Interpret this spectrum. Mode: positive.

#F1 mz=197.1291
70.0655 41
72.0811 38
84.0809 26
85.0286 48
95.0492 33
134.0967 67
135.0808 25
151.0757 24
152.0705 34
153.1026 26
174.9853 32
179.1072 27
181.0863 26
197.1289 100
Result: Tentative composition C10H17N2O2+. A better scan would help confirm this. tR 1.8 min.
Peak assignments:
197.1289 = precursor
153.1026 = C8H13N2O+ (C2H4O lost)
152.0705 = C8H10NO2+ (C2H7N lost)
151.0757 = C9H11O2+ (CH6N2 lost)
135.0808 = C9H11O+ (CH6N2O lost)
134.0967 = C9H12N+ (CH5NO2 lost)
95.0492 = C6H7O+
85.0286 = C4H5O2+
84.0809 = C5H10N+
72.0811 = C4H10N+
70.0655 = C4H8N+
